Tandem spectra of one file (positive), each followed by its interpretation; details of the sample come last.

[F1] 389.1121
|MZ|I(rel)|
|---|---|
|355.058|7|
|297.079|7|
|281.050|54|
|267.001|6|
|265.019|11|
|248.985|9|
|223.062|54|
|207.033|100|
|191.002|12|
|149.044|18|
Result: Likely siloxane background ion. Confidence 0.95. tR 7.4 min.

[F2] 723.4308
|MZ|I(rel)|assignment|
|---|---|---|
|723.428|100|C39H63O12+ precursor|
|579.339|16|C28H51O12+|
|579.305|8||
|417.261|6|C25H37O5+|
|415.313|11||
|397.298|11|C23H41O5+|
|271.203|11|C19H27O+|
|253.191|15||
|129.054|6|C6H9O3+|
|85.030|6||
Result: Tentative composition C39H63O12+. Confidence 0.66. tR 7.4 min.
Chance of each structure for C39H62O12 [M+H]+: CC1CCC2(OC1)OC1CC3C4CC=C5CC(OC6OC(C)C(O)C(O)C6O)C(OC6OC(C)C(O)C(O)C6O)CC5(C)C4CCC3(C)C1C2C (0.09); CC1CCC2(OC1)OC1CC3C4CC=C5CC(OC6OC(COC7OC(C)C(O)C(O)C7O)C(O)C(O)C6O)CCC5(C)C4CCC3(C)C1C2C (0.05); CC1CCC2(OC1)OC1CCC3C4CC=C5CC(OC6OC(CO)C(O)C(OC7OCC(O)C(O)C7O)C6O)CCC5(C)C4CCC3(C)C1C2C (0.04); not listed (0.82)

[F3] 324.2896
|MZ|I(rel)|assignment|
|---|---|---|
|307.277|21||
|307.258|55||
|289.251|26|C20H33O+ loss of H2O + NH3|
|109.101|53|C8H13+|
|95.086|100|C7H11+|
|93.071|44|C7H9+|
|81.070|57|C6H9+|
|79.056|26||
|71.085|23|C5H11+|
|67.056|68||
Result: Likely formula C20H34O2 ([M+NH4]+, ion C20H38NO2+). Confidence 0.82. tR 7.5 min.

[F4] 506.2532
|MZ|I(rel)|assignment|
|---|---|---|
|489.223|49|C30H33O6+ loss of NH3|
|471.352|23||
|453.319|20||
|369.181|15|C26H25O2+|
|249.114|15||
|175.153|13||
|119.048|12|C8H7O+|
|105.070|100|C8H9+|
|99.043|11|C5H7O2+|
|83.050|11|C5H7O+|
Result: Likely formula C30H32O6 ([M+NH4]+, ion C30H36NO6+). Confidence 0.81. tR 7.5 min.
Chance of each structure for C30H32O6 [M+NH4]+: Cc1ccc(C2OCC(C3OC(c4ccc(C)cc4)OC4COC(c5ccc(C)cc5)OC43)O2)cc1 (0.10); not listed (0.90)

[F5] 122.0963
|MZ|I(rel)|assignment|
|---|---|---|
|122.096|100|C8H12N+ precursor|
|120.081|9||
|107.073|29||
|106.064|43|C7H8N+ loss of CH4|
|80.051|10||
|79.055|45|C6H7+ loss of C2H5N|
|77.039|34|C6H5+ loss of C2H7N|
|65.040|7|C5H5+ loss of C3H7N|
|53.040|4|C4H5+ loss of C4H7N|
|51.027|6||
Result: Likely formula C8H11N ([M+H]+, ion C8H12N+). Confidence 0.85. tR 7.5 min.
Chance of each structure for C8H11N [M+H]+: 2,4,6-Trimethylpyridine, Cc1cc(C)nc(C)c1 (0.10); 3,5-Xylidine, Cc1cc(C)cc(N)c1 (0.04); 2,3-Xylidine, Cc1cccc(N)c1C (0.03); 2,4-Dimethylaniline, Cc1ccc(N)c(C)c1 (0.03); not listed (0.80)

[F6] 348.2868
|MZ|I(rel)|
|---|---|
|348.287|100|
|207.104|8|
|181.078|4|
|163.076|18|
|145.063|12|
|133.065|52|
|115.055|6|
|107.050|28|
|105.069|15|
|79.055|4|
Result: Tentative composition C20H39NNaO2+. Another ion of the same compound would help confirm this. tR 7.5 min.

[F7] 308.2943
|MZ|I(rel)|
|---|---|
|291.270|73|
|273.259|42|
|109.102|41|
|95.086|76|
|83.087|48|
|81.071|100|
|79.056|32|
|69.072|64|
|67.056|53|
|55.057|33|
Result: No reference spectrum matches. Candidate ion formulas, none certain: C20H38NO+ (67% of fragment height). Top candidate: [M+H]+ of C20H37NO. If C20H38NO+: fragment formulas: 291.270 C20H35O+, 273.259 C20H33+, 109.102 C8H13+, 95.086 C7H11+, 83.087 C6H11+, 81.071 C6H9+. Mass differences fit H2O + NH3 to 273.259. tR 7.5 min.

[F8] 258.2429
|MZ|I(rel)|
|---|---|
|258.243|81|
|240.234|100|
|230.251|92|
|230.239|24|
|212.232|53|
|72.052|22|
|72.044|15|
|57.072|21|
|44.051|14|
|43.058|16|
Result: Composition C15H32NO2+; not identified further. This scan alone may not settle the call. tR 7.5 min.

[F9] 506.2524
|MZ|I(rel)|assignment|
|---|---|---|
|489.231|33|C30H33O6+ loss of NH3|
|471.304|8||
|443.313|16||
|383.150|7|C22H23O6+|
|381.282|11||
|369.158|7||
|249.110|26|C14H17O4+|
|119.085|10|C9H11+|
|105.070|100|C8H9+|
|81.070|8|C6H9+|
Result: Likely formula C30H32O6 ([M+NH4]+, ion C30H36NO6+). Confidence 0.83. tR 7.5 min.
Chance of each structure for C30H32O6 [M+NH4]+: Cc1ccc(C2OCC(C3OC(c4ccc(C)cc4)OC4COC(c5ccc(C)cc5)OC43)O2)cc1 (0.11); not listed (0.89)

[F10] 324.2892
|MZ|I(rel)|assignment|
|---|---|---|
|324.284|35||
|307.263|100|C20H35O2+ loss of NH3|
|289.259|16||
|137.134|13|C10H17+|
|109.101|33|C8H13+|
|107.087|15||
|95.087|67|C7H11+|
|81.071|57|C6H9+|
|79.054|17|C6H7+|
|67.057|31||
Result: Likely formula C20H34O2 ([M+NH4]+, ion C20H38NO2+). Confidence 0.82. tR 7.5 min.

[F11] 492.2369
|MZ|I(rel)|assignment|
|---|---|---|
|492.240|100|C29H34NO6+ precursor|
|195.035|69||
|189.086|21||
|163.075|49|C10H11O2+|
|159.080|17|C11H11O+|
|145.062|19||
|133.063|46|C9H9O+|
|116.966|19||
|107.048|29|C7H7O+|
|105.068|20|C8H9+|
Result: Likely formula C29H30O6 ([M+NH4]+, ion C29H34NO6+). Confidence 0.95. tR 7.5 min.

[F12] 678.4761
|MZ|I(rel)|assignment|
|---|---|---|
|678.476|100|C35H68NO11+ precursor|
|661.450|34|C35H65O11+ loss of NH3|
|535.331|3||
|335.254|4||
|291.232|11|C19H31O2+|
|273.222|3|C19H29O+|
|247.206|6|C17H27O+|
|177.111|9|C8H17O4+|
|133.086|10|C6H13O3+|
|89.060|9|C4H9O2+|
Result: Tentative composition C35H68NO11+. This scan alone may not settle the call. Confidence 0.87. tR 7.5 min.
Chance of each structure for C35H64O11 [M+NH4]+: CCCCCCCCCc1ccc(OCCOCCOCCOCCOCCOCCOCCOCCOCCOCCO)cc1 (0.31); CCCCCCCCCc1ccccc1OCCOCCOCCOCCOCCOCCOCCOCCOCCOCCO (0.06); CC(C)CCCCCCc1ccc(OCCOCCOCCOCCOCCOCCOCCOCCOCCOCCO)cc1 (0.06); not listed (0.57)

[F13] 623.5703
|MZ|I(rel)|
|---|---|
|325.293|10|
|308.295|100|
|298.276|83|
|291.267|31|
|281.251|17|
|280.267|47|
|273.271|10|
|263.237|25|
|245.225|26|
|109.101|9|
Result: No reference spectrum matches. Formula: undetermined. tR 7.6 min.

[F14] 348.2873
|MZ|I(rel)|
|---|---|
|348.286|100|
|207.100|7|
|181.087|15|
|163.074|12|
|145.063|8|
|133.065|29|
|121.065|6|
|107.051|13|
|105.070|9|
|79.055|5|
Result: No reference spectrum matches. Candidate ion formulas, none certain: C22H38NO2+ (66% of fragment height). Low-mass fragments fit 79.055 C6H7+. tR 7.6 min.

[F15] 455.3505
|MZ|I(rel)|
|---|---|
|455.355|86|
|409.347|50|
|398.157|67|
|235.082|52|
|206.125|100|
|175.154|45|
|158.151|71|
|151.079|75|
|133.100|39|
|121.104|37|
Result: Tentative composition C30H47O3+. tR 7.6 min.

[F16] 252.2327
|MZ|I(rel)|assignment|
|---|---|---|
|135.115|31|C10H15+|
|123.115|32|C9H15+|
|95.085|57|C7H11+|
|83.086|39|C6H11+|
|81.070|100|C6H9+|
|79.054|42|C6H7+|
|73.028|41||
|69.071|50|C5H9+|
|67.055|57|C5H7+|
|55.056|45||
Result: A weak lead: FA 16:2 amide, C16H29NO, [M+H]+. Confidence 0.52. tR 7.6 min.

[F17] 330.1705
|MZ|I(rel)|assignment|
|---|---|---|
|189.090|23|C12H13O2+|
|163.075|76|C10H11O2+|
|159.082|20|C11H11O+|
|145.066|31||
|135.083|17||
|133.064|100|C9H9O+|
|121.066|36|C8H9O+|
|107.050|48|C7H7O+|
|105.071|72|C8H9+|
|91.055|24|C7H7+|
Result: Tentatively c1cc(OCC2CO2)ccc1Cc1ccc(OCC2CO2)cc1 or a related isomer (C19H20O4, [M+NH4]+). Class: Benzene and substituted derivatives. Confidence 0.57. tR 7.6 min.
Chance of each structure for C19H20O4 [M+NH4]+: c1cc(OCC2CO2)ccc1Cc1ccc(OCC2CO2)cc1 (0.31); c1ccc(OCC2CO2)c(Cc2ccccc2OCC2CO2)c1 (0.12); c1ccc(OCC2CO2)c(Cc2ccc(OCC3CO3)cc2)c1 (0.07); not listed (0.50)

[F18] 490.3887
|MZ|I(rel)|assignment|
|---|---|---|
|455.338|13||
|437.343|19|C30H45O2+ loss of 2 H2O + NH3|
|409.345|100|C29H45O+ loss of CH7NO3|
|259.129|13||
|205.155|52||
|203.180|27|C15H23+|
|201.159|25||
|189.162|33|C14H21+|
|147.115|12|C11H15+|
|95.090|17||
Result: [M+NH4]+ of C30H48O4; probably Maslinic acid, CC1(C)CCC2(C(=O)O)CCC3(C)C(=CCC4C5(C)CC(O)C(O)C(C)(C)C5CCC43C)C2C1 or a near isomer. Confidence 0.75. tR 7.6 min.
Chance of each structure for C30H48O4 [M+NH4]+: Maslinic acid, CC1(C)CCC2(C(=O)O)CCC3(C)C(=CCC4C5(C)CC(O)C(O)C(C)(C)C5CCC43C)C2C1 (0.32); Corosolic acid, CC1CCC2(C(=O)O)CCC3(C)C(=CCC4C5(C)CC(O)C(O)C(C)(C)C5CCC43C)C2C1C (0.20); not listed (0.48)

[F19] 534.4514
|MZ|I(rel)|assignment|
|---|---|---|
|534.454|100|C33H60NO4+ precursor|
|517.225|2||
|516.448|2||
|274.271|2||
|256.262|30|C16H34NO+|
|219.175|20|C15H23O+|
|177.167|1||
|155.068|1||
|102.097|1||
|88.075|1||
Result: Tentative composition C33H60NO4+. Confidence 0.52. tR 7.6 min.
Chance of each structure for C33H59NO4 [M+H]+: CCCCCCCCCCCCN(CCO)CCOC(=O)CCc1cc(C(C)(C)C)c(O)c(C(C)(C)C)c1 (in silico) (0.13); not listed (0.87)

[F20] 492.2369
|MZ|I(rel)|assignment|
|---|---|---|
|295.129|28||
|195.035|100||
|163.074|88|C10H11O2+|
|159.079|28|C11H11O+|
|145.063|82|C10H9O+|
|133.063|74|C9H9O+|
|131.086|23|C10H11+|
|116.967|41||
|107.050|69|C7H7O+|
|105.070|53|C8H9+|
Result: Likely formula C29H30O6 ([M+NH4]+, ion C29H34NO6+). Confidence 0.95. tR 7.6 min.

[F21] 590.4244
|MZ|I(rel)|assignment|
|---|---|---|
|590.425|100|C31H60NO9+ precursor|
|573.392|56||
|573.306|12||
|447.260|14|C22H39O9+|
|291.231|18|C19H31O2+|
|247.203|16|C17H27O+|
|209.113|8||
|177.112|14||
|133.086|17||
|89.060|17||
Result: Likely formula C31H56O9 ([M+NH4]+, ion C31H60NO9+). Confidence 0.73. tR 7.6 min.
Chance of each structure for C31H56O9 [M+NH4]+: CCCCCCC(C)(C)c1ccc(OCCOCCOCCOCCOCCOCCOCCOCCO)cc1 (0.19); CCCCCCCCCc1ccc(OCCOCCOCCOCCOCCOCCOCCOCCO)cc1 (0.18); not listed (0.63)

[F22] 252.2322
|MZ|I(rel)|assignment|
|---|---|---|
|252.232|43|C16H30NO+ precursor|
|217.195|67|C16H25+ loss of H2O + NH3|
|133.099|77||
|119.091|51||
|95.085|78|C7H11+|
|81.069|100|C6H9+|
|79.053|53|C6H7+|
|69.074|49||
|67.056|46|C5H7+|
|55.055|61|C4H7+|
Result: A weak lead: FA 16:2 amide, C16H29NO, [M+H]+. Confidence 0.52. tR 7.6 min.

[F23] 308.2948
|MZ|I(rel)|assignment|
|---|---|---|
|291.265|72|C20H35O+ loss of NH3|
|273.256|43|C20H33+ loss of H2O + NH3|
|109.101|59|C8H13+|
|95.086|100|C7H11+|
|93.071|39|C7H9+|
|83.087|44|C6H11+|
|81.071|99|C6H9+|
|69.072|55||
|67.056|58||
|55.056|38|C4H7+|
Result: Likely formula C20H37NO ([M+H]+, ion C20H38NO+). Confidence 0.87. tR 7.6 min.

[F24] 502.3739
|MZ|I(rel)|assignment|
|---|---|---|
|502.378|100|C27H52NO7+ precursor|
|485.369|61||
|485.353|61||
|485.321|27||
|359.200|63||
|291.232|61||
|200.200|25|C12H26NO+|
|165.089|59|C10H13O2+|
|133.086|32||
|89.060|29||
Result: Tentative composition C27H52NO7+. Confidence 0.75. tR 7.7 min.

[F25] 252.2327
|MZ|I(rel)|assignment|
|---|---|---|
|217.193|32|C16H25+ loss of H2O + NH3|
|105.070|28|C8H9+|
|95.087|50|C7H11+|
|83.087|33|C6H11+|
|81.070|100|C6H9+|
|79.055|39|C6H7+|
|73.030|53||
|69.070|27|C5H9+|
|67.057|60||
|55.056|36|C4H7+|
Result: A weak lead: FA 16:2 amide, C16H29NO, [M+H]+. Confidence 0.52. tR 7.7 min.

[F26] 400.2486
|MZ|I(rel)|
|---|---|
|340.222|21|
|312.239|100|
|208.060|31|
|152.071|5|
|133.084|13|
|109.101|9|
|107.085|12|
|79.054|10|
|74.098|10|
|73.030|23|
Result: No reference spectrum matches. Formula: undetermined. Low-mass fragments fit 109.101 C8H13+, 79.054 C6H7+, 74.098 C4H12N+, 73.030 C3H5O2+. tR 7.7 min.

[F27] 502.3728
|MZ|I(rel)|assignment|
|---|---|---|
|502.368|70|C27H52NO7+ precursor|
|485.346|100|C27H49O7+ loss of NH3|
|359.207|46|C18H31O7+|
|291.232|23||
|247.209|41||
|177.110|19||
|165.090|23|C10H13O2+|
|133.087|27||
|121.064|28|C8H9O+|
|89.061|24||
Result: Likely formula C27H48O7 ([M+NH4]+, ion C27H52NO7+). This scan alone may not settle the call. Confidence 0.78. tR 7.7 min.
Chance of each structure for C27H48O7 [M+NH4]+: CCCCCCC(C)(C)c1ccc(OCCOCCOCCOCCOCCOCCO)cc1 (0.36); not listed (0.64)

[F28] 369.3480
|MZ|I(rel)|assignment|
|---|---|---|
|324.286|100|C20H38NO2+ loss of C2H7N|
|307.267|79||
|289.250|12||
|237.132|11||
|141.129|13|C9H17O+|
|135.120|12||
|109.102|15|C8H13+|
|95.085|22|C7H11+|
|81.071|28|C6H9+|
|46.068|25||
Result: Tentative composition C22H45N2O2+. Another ion of the same compound would help confirm this. Confidence 0.64. tR 7.7 min.

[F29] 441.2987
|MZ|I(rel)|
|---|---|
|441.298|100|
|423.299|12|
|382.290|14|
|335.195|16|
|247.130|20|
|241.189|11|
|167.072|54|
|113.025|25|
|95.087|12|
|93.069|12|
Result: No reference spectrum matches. Formula: undetermined. Low-mass fragments fit 113.025 C5H5O3+, 95.087 C7H11+. tR 7.7 min.

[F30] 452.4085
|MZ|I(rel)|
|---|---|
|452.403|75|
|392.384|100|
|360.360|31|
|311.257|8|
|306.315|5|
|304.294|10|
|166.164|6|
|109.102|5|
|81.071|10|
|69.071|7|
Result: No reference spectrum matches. Candidate ion formulas, none certain: C28H54NO3+ (76% of fragment height). Top candidate: [M+H]+ of C28H53NO3. If C28H54NO3+: main product ions: 392.384 C26H50NO+, 360.360 C25H46N+, 311.257 C19H35O3+, 306.315 C21H40N+, 109.102 C8H13+, 81.071 C6H9+, 69.071 C5H9+. Mass differences fit C2H4O2 to 392.384. tR 7.7 min.

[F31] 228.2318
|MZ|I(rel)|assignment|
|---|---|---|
|228.232|100|C14H30NO+ precursor|
|116.101|4||
|109.100|11|C8H13+|
|81.069|5|C6H9+|
|71.089|6||
|67.053|4|C5H7+|
|60.054|4||
|60.045|9|C2H6NO+|
|57.072|15|C4H9+|
|43.056|5||
Result: Likely formula C14H29NO ([M+H]+, ion C14H30NO+). Confidence 0.89. tR 7.7 min.
Chance of each structure for C14H29NO [M+H]+: Tetradecanamide, CCCCCCCCCCCCCC(N)=O (0.21); N-dodecylacetamide, CCCCCCCCCCCCNC(C)=O (0.05); N-dodecyl-N-methylformamide, CCCCCCCCCCCCN(C)C=O (0.04); not listed (0.70)

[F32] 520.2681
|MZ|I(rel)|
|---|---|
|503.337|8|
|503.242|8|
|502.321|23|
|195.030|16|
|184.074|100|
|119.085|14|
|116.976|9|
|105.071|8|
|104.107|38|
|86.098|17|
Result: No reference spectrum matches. Candidate ion formulas, none certain: C24H43NO9P+ (73% of fragment height); C26H38N3O8+ (68% of fragment height). Low-mass fragments fit 104.107 C5H14NO+, 86.098 C5H12N+. Possible markers: 104.107 (choline). tR 7.8 min.

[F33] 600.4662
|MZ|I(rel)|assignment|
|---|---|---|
|600.466|100|C30H66NO10+ precursor|
|415.259|62||
|397.246|4||
|371.215|4||
|221.138|8|C10H21O5+|
|177.111|19|C8H17O4+|
|133.086|20|C6H13O3+|
|122.062|3||
|89.059|24|C4H9O2+|
|45.036|8||
Result: Tentatively Polidocanol, CCCCCCCCCCCCOCCOCCOCCOCCOCCOCCOCCOCCOCCO or a related isomer (C30H62O10, [M+NH4]+). Confidence 0.70. tR 7.8 min.
Chance of each structure for C30H62O10 [M+NH4]+: Polidocanol, CCCCCCCCCCCCOCCOCCOCCOCCOCCOCCOCCOCCOCCO (0.70); not listed (0.30)

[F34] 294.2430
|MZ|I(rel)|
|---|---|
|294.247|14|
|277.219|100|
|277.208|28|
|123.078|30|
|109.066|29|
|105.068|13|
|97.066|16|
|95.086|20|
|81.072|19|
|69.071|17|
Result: Tentative composition C18H32NO2+. tR 7.8 min.

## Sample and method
Source given for the study: unidentified soil organisms
MS platform: TripleTOF 5600
Sample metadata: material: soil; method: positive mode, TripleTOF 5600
Study: Nitrogen deposition soil samples
Keywords: untargeted soil metabolomics
